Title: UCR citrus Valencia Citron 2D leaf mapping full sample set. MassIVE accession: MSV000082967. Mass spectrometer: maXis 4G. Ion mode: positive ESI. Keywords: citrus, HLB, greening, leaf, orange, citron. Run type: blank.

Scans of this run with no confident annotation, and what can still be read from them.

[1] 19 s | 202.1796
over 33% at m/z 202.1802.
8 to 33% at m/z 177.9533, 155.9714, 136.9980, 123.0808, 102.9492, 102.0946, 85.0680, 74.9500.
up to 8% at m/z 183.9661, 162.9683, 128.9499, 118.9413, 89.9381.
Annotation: Ion formula probably C11H24NO2+.

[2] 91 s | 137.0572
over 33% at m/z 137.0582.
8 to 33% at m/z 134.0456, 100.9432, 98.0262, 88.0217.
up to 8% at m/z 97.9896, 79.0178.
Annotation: Composition C6H10NaO2+; not identified further. This ion alone may not settle the call.

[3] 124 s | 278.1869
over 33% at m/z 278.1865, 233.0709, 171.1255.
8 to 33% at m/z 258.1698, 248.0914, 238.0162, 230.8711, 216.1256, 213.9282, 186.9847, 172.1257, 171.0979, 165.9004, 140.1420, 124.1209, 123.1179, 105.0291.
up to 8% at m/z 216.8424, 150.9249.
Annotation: No formula scored well. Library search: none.

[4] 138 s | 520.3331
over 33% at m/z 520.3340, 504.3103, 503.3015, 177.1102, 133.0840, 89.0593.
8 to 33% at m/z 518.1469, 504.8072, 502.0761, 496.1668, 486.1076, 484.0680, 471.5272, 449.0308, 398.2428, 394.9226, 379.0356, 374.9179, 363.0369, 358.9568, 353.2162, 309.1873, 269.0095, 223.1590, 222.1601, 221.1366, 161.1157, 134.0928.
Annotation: Fragments: 503.3015 C22H47O12+, 221.1366 C10H21O5+, 177.1102 C8H17O4+, 89.0593 C4H9O2+. [M+NH4]+ of C22H46O12, probably undecaethylene glycol, OCCOCCOCCOCCOCCOCCOCCOCCOCCOCCOCCO. Much of the strong signal is not assigned to this ion.

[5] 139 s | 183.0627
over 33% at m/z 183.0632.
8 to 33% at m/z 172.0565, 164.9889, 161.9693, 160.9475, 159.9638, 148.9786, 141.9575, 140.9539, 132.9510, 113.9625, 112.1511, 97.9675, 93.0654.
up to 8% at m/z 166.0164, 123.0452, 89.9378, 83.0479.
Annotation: Ion formula probably C7H12NaO4+. This ion alone may not settle the call. Much of the strong signal is not assigned to this ion.

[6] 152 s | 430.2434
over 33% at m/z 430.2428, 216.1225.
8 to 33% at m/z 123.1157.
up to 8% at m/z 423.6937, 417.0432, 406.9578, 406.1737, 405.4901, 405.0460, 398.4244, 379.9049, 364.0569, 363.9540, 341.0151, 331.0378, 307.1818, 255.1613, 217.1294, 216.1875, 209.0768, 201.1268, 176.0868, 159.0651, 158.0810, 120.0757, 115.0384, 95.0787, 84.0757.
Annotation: [M+H]+ of C21H35NO8, probably COC(=O)CCC(=O)OCCN1C(C)(C)CC(OC(=O)CCC(=O)OC)CC1(C)C. A better scan would help confirm this.
Candidates for C21H35NO8 [M+H]+, with the chance of each: COC(=O)CCC(=O)OCCN1C(C)(C)CC(OC(=O)CCC(=O)OC)CC1(C)C: 73%; none of these: 27%

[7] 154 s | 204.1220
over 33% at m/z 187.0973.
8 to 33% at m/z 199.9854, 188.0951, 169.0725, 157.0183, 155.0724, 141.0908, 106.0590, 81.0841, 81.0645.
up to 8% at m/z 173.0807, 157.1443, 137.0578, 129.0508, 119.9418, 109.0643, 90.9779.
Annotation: Ion formula probably C9H18NO4+.

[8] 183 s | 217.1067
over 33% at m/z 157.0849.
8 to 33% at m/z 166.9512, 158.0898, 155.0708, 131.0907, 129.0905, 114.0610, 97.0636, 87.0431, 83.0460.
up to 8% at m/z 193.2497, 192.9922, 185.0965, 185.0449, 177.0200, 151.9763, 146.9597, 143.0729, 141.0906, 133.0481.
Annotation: Precursor loses C2H4O2 to 157.0849. Ion formula probably C10H17O5+.

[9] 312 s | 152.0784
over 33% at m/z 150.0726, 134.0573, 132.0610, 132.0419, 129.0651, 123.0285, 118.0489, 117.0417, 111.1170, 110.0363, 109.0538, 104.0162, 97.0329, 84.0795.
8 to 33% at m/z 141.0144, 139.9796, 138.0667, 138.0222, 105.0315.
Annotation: Precursor loses H2O + NH3 to 117.0417. No formula scored well. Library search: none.

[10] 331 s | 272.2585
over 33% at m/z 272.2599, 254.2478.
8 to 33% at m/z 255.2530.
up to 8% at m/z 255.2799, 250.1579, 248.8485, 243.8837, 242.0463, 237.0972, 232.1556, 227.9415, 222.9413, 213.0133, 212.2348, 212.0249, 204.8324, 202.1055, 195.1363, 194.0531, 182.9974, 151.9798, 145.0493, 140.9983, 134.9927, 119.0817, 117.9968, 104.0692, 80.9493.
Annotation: Precursor loses H2O to 254.2478. Ion C16H34NO2+, likely [M+H]+ of C16H33NO2; structure open.

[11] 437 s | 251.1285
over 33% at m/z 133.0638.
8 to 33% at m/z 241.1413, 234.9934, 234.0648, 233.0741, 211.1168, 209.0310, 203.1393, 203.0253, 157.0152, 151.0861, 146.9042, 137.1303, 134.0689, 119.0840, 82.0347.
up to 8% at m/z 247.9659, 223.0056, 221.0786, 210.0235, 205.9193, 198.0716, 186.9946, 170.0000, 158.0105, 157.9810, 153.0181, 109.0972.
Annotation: Ion formula probably C14H19O4+.

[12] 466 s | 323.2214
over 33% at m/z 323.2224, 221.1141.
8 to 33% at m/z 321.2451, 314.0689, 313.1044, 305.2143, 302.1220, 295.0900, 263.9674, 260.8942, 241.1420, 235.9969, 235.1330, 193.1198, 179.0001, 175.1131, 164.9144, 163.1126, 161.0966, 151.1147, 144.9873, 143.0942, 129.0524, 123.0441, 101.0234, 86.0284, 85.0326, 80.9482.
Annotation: Ion formula probably C19H31O4+. Much of the strong signal is not assigned to this ion.
